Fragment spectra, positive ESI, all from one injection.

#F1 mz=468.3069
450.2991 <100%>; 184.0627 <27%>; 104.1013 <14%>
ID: Tentative composition C22H47NO7P+. Elutes at 6.3 min.
Peak assignments: 450.2991 C22H45NO6P+ (H2O lost)

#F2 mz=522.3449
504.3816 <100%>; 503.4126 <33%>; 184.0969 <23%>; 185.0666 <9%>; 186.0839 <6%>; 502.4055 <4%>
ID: Ion formula C26H51NO7P+; adduct and structure open. What was isolated is the M+2 isotope of that ion. Elutes at 6.9 min.

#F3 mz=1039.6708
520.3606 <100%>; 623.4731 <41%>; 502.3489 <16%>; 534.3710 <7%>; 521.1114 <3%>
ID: Tentative composition C52H101N2O14P2+. A better scan would help confirm this. Some main peaks are unassigned, so the spectrum may be mixed. Elutes at 6.9 min.

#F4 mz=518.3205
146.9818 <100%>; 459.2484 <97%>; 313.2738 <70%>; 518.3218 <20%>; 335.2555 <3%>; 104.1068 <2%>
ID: A weak lead: LPC 16:0, C24H50NO7P, [M+Na]+. Elutes at 7.3 min.
Peak assignments: 518.3218 C24H50NNaO7P+ precursor; 459.2484 C21H41NaO7P+ (C3H9N lost); 313.2738 C19H37O3+; 146.9818 C2H5NaO4P+

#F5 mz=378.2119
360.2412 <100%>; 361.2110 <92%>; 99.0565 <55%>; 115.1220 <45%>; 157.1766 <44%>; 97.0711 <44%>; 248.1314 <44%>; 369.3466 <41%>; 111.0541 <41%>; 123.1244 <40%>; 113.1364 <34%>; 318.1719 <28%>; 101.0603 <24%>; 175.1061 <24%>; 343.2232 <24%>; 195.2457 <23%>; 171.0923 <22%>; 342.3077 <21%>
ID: Low-mass fragments fit 171.0923 C11H11N2+, 101.0603 C5H9O2+. Elutes at 7.4 min.

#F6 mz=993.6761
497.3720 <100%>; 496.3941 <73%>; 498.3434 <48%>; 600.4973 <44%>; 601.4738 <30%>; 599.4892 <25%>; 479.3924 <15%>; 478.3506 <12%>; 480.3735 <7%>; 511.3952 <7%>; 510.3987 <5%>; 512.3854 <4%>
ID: Tentative composition C48H101N2O14P2+. What was isolated is the M+2 isotope of that ion. Elutes at 7.6 min.

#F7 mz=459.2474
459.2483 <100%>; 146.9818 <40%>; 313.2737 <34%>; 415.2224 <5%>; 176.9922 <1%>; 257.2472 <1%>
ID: Tentatively C=COP(=O)(O)OCC(O)COC(=O)CCCCCCCCCCCCCCC or a related isomer (C21H41O7P, [M+Na]+). Class: Glycerophospholipids. Elutes at 7.6 min.
Peak assignments: 459.2483 C21H41NaO7P+ precursor; 415.2224 C19H37NaO6P+ (C2H4O lost); 313.2737 C19H37O3+; 146.9818 C2H5NaO4P+
Ranked candidates for C21H41O7P [M+Na]+: C=COP(=O)(O)OCC(O)COC(=O)CCCCCCCCCCCCCCC, p=0.25; CCCCCCCCCCCCCCCC(=O)OCC(O)COP1(=O)OCCO1 (in silico), p=0.10; not listed, p=0.65

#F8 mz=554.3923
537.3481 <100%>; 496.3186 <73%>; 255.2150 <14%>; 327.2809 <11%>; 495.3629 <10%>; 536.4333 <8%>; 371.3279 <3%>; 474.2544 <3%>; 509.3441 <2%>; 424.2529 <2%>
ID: Tentative composition C26H57N3O7P+. A better scan would help confirm this. Elutes at 7.7 min.

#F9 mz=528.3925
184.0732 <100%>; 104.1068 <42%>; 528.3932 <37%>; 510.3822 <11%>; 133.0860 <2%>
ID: Mass differences fit H2O to 510.3822. Low-mass fragments fit 104.1068 C5H14NO+. Elutes at 7.7 min.

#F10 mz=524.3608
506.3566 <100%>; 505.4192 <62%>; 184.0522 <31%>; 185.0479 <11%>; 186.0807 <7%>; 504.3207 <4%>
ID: Tentative composition C26H53NO7P+. What was isolated is the M+2 isotope of that ion. Elutes at 7.8 min.

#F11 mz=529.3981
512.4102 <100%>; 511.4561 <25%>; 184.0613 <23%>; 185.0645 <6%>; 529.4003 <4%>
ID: Tentative composition C32H53N2O4+. A better scan would help confirm this. Some main peaks are unassigned, so the spectrum may be mixed. Elutes at 7.9 min.

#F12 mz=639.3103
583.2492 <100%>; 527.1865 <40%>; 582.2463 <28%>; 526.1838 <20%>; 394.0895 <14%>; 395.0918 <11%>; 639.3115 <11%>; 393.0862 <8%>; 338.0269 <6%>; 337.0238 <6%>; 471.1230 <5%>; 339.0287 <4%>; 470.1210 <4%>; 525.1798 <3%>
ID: Mass differences fit C4H8 to 583.2492. Ranked ion formulas (unconfirmed): C31H47N2O12+ 0.11. Elutes at 7.9 min.

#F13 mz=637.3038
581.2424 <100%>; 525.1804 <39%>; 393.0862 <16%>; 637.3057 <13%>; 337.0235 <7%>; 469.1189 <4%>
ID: Tentative composition C33H51O8P2+. This ion alone may not settle the call. Elutes at 8.0 min.
Peak assignments: 637.3057 C33H51O8P2+ precursor; 581.2424 C29H43O8P2+ (C4H8 lost); 525.1804 C25H35O8P2+; 469.1189 C21H27O8P2+; 393.0862 C15H23O8P2+; 337.0235 C11H15O8P2+

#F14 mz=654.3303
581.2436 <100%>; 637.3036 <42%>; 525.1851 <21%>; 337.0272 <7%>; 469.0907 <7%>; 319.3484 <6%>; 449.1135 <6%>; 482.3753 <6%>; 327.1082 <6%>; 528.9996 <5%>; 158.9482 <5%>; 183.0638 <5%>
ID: Tentative composition C33H54NO8P2+. Elutes at 8.1 min.
Peak assignments: 637.3036 C33H51O8P2+ (NH3 lost); 581.2436 C29H43O8P2+ (C4H11N lost); 158.9482 C4O5P+
Ranked candidates for C33H50O8P2 [M+NH4]+: CC(C)(C)c1ccc(OP2(=O)OCC3(CO2)COP(=O)(Oc2ccc(C(C)(C)C)cc2C(C)(C)C)OC3)c(C(C)(C)C)c1, p=0.33; not listed, p=0.67

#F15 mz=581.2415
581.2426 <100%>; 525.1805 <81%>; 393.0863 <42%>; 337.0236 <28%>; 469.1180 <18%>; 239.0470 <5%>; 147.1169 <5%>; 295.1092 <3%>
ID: Mass differences fit C4H8 to 525.1805. Low-mass fragments fit 147.1169 C11H15+. Ranked ion formulas (unconfirmed): C29H43O8P2+ 0.20. Elutes at 8.1 min.

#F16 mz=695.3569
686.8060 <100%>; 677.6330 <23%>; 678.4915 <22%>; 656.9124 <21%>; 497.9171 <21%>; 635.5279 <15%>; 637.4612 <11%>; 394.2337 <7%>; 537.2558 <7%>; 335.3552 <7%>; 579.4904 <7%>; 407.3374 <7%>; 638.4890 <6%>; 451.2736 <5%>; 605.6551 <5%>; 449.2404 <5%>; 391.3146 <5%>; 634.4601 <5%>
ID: Tentative composition C35H57N2O8P2+. This ion alone may not settle the call. Elutes at 8.1 min.

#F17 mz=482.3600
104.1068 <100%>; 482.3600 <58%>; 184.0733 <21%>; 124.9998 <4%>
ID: Probably LPC O-16:0, C24H52NO6P, as [M+H]+. Elutes at 8.4 min.
Peak assignments: 482.3600 C24H53NO6P+ precursor; 184.0733 C5H15NO4P+; 104.1068 C5H14NO+

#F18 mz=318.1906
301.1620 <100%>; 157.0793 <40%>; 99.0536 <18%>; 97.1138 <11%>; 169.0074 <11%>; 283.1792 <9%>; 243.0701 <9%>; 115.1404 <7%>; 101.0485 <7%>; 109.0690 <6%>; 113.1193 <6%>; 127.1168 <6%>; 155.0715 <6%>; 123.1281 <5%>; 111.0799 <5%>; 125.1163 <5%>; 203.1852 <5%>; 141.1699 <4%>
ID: Tentative composition C15H28NO6+. A better scan would help confirm this. Elutes at 8.6 min.

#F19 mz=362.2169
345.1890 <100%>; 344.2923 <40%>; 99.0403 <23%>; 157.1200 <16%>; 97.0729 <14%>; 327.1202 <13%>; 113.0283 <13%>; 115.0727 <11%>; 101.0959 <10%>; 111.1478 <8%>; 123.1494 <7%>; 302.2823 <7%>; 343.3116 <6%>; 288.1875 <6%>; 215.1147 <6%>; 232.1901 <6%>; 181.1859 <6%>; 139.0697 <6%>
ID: Ion formula C17H32NO7+; adduct and structure open. A better scan would help confirm this. Elutes at 8.7 min.

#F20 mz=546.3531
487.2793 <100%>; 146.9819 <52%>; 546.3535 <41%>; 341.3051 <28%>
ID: Probably LPC 18:0, C26H54NO7P, as [M+Na]+. Elutes at 8.8 min.
Peak assignments: 546.3535 C26H54NNaO7P+ precursor; 487.2793 C23H45NaO7P+ (C3H9N lost); 341.3051 C21H41O3+; 146.9819 C2H5NaO4P+

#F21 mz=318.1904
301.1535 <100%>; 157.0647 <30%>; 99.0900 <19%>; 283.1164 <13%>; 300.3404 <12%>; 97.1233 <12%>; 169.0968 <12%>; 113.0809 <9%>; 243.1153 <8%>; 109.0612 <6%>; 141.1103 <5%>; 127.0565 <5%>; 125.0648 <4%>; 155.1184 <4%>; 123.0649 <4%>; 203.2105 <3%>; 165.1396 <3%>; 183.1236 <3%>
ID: Ion formula C15H28NO6+; adduct and structure open. A better scan would help confirm this. Elutes at 8.9 min.

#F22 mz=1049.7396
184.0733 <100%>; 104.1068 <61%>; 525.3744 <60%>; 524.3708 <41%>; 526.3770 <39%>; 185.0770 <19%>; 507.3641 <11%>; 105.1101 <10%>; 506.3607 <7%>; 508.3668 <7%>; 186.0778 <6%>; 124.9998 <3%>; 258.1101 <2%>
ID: Tentative composition C52H109N2O14P2+. What was isolated is the M+2 isotope of that ion. Elutes at 9.2 min.

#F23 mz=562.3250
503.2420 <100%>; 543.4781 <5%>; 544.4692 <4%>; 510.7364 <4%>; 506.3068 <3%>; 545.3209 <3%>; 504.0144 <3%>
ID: Ion formula C26H54KNO7P+; adduct and structure open. A better scan would help confirm this. Elutes at 9.2 min.

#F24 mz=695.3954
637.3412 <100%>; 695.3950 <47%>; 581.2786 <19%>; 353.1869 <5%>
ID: Ranked ion formulas (unconfirmed): C32H59N2O14+ 0.29. Elutes at 9.3 min.

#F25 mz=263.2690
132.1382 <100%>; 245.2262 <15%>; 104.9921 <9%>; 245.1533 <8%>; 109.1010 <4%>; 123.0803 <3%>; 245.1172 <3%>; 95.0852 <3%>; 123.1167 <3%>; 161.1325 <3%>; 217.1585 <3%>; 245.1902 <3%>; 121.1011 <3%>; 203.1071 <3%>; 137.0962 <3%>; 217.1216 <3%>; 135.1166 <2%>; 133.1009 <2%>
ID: Tentative composition C14H35N2O2+. Elutes at 9.5 min.
Peak assignments: 132.1382 C7H18NO+

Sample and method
Mass spectrometer: LTQ Velos ETD
Method: LC-MS/MS lipidomics positive mode
Run type: pooled QC
Title: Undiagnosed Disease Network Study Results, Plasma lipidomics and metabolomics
